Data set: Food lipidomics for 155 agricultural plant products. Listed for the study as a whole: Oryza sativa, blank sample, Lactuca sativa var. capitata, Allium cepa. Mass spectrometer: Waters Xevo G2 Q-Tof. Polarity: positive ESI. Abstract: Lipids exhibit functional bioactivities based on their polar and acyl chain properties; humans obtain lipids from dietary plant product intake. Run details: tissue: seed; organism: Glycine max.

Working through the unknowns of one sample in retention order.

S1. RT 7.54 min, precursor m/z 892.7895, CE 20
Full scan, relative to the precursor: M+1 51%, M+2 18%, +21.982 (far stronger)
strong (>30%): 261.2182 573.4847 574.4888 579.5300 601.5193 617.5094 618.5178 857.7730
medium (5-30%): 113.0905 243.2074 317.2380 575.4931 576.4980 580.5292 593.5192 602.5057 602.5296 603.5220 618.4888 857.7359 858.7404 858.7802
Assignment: Best ion formula, uncertain: C55H106NO7+. Much of the strong signal is not assigned to this ion.

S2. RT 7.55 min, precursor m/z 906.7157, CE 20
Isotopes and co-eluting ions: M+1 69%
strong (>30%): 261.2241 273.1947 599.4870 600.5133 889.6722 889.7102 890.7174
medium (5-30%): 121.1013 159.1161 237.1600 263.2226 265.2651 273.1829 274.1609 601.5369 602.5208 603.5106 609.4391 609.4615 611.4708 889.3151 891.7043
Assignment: Fragments with one fitting formula: 159.1161 C12H15+. No formula scored well. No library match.

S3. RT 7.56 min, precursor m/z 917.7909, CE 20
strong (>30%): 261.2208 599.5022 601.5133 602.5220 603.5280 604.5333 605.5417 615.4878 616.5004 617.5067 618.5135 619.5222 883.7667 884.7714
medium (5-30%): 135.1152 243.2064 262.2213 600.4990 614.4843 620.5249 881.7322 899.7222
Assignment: Composition C57H106NO7+; not identified further. What was isolated is the M+1 isotope of that ion.

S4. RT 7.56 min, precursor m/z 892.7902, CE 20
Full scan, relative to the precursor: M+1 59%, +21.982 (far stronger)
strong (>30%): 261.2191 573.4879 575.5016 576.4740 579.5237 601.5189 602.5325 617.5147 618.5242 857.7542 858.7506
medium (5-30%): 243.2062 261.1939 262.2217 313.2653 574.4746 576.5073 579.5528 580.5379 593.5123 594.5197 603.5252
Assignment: Best ion formula, uncertain: C55H106NO7+.

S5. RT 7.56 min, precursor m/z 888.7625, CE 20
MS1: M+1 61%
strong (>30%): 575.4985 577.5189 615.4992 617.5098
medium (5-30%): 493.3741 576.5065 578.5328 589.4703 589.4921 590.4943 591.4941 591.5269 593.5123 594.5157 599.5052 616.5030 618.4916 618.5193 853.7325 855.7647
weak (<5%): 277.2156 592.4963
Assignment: Composition C55H102NO7+; not identified further. This scan alone may not settle the call.

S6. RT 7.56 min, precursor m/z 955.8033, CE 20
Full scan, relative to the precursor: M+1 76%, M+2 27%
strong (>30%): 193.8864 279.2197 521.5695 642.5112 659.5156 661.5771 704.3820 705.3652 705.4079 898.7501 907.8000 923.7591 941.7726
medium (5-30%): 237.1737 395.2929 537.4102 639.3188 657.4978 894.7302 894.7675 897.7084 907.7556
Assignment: Best ion formula, uncertain: C59H107N2O7+. This ion alone may not settle the call. (p = 0.84).
Fragment ions: 237.1737 C14H23NO2+• | 279.2197 C17H29NO2+• | 642.5112 C40H68NO5+ | 657.4978 C40H67NO6+• | 659.5156 C40H69NO6+• | 661.5771 C42H77O5+ | 894.7302 C57H98O7+• | 894.7675 C58H102O6+• | 898.7501 C56H100NO7+ loss of C3H7N | 907.7556 C57H99N2O6+ loss of C2H8O | 923.7591 C58H101NO7+•

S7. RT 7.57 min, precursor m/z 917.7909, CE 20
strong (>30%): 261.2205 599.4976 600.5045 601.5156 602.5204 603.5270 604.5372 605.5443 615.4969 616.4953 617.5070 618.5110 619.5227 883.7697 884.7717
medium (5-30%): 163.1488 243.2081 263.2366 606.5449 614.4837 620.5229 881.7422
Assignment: Best ion formula, uncertain: C57H106NO7+. What was isolated is the M+1 isotope of that ion.

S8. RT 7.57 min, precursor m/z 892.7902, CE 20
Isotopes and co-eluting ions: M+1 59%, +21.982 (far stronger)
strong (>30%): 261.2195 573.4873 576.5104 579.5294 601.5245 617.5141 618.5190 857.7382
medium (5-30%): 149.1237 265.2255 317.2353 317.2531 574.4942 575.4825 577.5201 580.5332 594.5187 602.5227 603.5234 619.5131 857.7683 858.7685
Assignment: Best ion formula, uncertain: C55H106NO7+. This scan alone may not settle the call.

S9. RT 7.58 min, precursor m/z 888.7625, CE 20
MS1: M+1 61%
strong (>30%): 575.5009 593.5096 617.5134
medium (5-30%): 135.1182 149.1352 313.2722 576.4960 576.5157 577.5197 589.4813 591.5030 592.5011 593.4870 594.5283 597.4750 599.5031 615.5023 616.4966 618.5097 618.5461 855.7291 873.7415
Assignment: Best ion formula, uncertain: C55H102NO7+.
Fragment ions: 313.2722 C19H37O3+ | 575.5009 C37H67O4+ | 577.5197 C37H69O4+ | 589.4813 C37H65O5+ | 597.4750 C35H65O7+ | 599.5031 C39H67O4+ | 615.5023 C39H67O5+ | 616.4966 C38H66NO5+ | 617.5134 C39H69O5+ | 618.5097 C38H68NO5+ | 618.5461 C39H72NO4+

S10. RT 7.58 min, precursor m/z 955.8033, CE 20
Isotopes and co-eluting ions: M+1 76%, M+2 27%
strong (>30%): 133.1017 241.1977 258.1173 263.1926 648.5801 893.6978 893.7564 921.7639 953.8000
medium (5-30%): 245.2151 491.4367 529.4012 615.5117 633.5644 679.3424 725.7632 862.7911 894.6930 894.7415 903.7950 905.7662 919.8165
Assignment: Composition C59H107N2O7+; not identified further. This ion alone may not settle the call. (p = 0.98).
Fragment ions: 133.1017 C10H13+ | 245.2151 C17H27N+• | 491.4367 C34H55N2+ | 529.4012 C32H53N2O4+ | 615.5117 C38H67N2O4+ | 725.7632 C50H97N2+ | 862.7911 C54H104NO6+ loss of C5H3NO | 893.7564 C58H101O6+ loss of CH6N2O | 894.7415 C56H98N2O6+• | 905.7662 C58H101N2O5+ loss of CH6O2 | 921.7639 C58H101N2O6+ loss of CH6O

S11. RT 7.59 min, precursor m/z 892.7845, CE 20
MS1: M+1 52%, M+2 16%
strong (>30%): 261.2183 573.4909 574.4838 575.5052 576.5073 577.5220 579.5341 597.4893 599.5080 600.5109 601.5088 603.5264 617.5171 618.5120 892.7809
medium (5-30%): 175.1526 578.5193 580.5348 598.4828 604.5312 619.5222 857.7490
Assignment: Best ion formula, uncertain: C55H104NO7+. Class: Glycerolipids. What was isolated is the M+2 isotope of that ion. (p = 0.88)

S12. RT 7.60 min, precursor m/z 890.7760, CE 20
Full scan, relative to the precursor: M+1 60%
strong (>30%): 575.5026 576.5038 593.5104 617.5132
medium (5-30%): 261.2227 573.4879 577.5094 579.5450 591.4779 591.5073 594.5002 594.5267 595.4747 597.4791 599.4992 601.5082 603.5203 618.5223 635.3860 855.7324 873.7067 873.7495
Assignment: Best ion formula, uncertain: C55H104NO7+.
Fragment ions: 261.2227 C18H29O+ | 573.4879 C37H65O4+ | 575.5026 C37H67O4+ | 593.5104 C37H69O5+ | 601.5082 C38H67NO4+• | 603.5203 C35H71O7+ | 617.5132 C39H69O5+ | 618.5223 C39H70O5+• | 873.7495 C55H101O7+ loss of NH3

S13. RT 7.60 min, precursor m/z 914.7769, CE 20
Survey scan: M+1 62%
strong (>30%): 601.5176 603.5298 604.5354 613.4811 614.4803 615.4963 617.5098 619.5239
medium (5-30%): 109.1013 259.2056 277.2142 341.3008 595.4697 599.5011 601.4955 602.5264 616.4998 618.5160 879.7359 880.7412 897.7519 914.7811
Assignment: Composition C57H104NO7+; not identified further.

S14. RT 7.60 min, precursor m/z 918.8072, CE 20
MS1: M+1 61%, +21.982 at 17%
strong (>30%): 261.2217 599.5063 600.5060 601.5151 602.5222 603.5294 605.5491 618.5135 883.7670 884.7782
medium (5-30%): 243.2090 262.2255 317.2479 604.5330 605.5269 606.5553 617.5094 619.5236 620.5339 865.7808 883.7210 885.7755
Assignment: Best ion formula, uncertain: C57H108NO7+. This scan alone may not settle the call.

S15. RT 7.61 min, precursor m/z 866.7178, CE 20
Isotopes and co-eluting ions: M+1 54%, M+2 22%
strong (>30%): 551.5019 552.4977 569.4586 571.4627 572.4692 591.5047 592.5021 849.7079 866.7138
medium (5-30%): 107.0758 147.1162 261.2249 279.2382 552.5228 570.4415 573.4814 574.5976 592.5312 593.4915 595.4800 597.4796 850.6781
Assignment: Fragments with one fitting formula: 147.1162 C11H15+. No formula scored well. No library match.
